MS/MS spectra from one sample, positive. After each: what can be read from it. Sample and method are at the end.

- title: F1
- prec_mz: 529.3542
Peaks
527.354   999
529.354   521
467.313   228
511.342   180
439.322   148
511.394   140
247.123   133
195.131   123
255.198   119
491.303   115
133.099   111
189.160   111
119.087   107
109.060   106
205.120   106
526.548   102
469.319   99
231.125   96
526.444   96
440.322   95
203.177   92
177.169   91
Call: Best ion formula, uncertain: C32H49O6+. This scan alone may not settle the call. Some main peaks are unassigned, so the spectrum may be mixed. Eluted at 7.2 min.

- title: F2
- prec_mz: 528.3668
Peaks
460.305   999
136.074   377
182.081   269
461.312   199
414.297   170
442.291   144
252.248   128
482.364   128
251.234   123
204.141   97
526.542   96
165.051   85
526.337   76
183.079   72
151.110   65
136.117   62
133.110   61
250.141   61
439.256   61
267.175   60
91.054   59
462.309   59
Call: Best ion formula, uncertain: C32H50NO5+. This scan alone may not settle the call. Confidence 0.76. Eluted at 7.5 min.
Peak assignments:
91.054 C7H7+
182.081 C9H12NO3+
183.079 C13H11O+
267.175 C19H23O+
460.305 C27H42NO5+
461.312 C27H43NO5+•
482.364 C31H48NO3+

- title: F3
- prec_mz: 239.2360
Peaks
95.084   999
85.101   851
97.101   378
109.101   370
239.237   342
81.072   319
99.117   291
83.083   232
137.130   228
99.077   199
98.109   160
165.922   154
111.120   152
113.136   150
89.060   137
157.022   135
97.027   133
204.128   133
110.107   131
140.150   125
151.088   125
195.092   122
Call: Composition C16H31O+; not identified further. This scan alone may not settle the call. Some main peaks are unassigned, so the spectrum may be mixed. Eluted at 7.9 min.

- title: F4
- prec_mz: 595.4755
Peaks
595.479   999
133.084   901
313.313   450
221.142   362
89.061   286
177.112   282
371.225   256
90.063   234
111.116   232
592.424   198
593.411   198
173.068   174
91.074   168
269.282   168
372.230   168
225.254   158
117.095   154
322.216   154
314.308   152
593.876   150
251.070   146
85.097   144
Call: Best ion formula, uncertain: C32H67O9+. This scan alone may not settle the call. Some main peaks are unassigned, so the spectrum may be mixed. Eluted at 8.2 min.

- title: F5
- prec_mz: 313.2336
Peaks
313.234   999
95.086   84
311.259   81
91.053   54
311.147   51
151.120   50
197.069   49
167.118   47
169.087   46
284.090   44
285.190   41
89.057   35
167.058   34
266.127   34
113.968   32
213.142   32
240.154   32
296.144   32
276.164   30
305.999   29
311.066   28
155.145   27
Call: By mass alone: 95.086 C7H11+. No confident formula. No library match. Eluted at 9.0 min.

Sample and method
Listed for the study as a whole: Homo sapiens, environmental samples
Instrument: maXis
Preparation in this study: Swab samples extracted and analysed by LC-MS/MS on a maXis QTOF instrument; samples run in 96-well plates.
Material: house wall surface
Dataset: Amazon skin and environmental samples
Tags: Amazon, skin, environment
Accession: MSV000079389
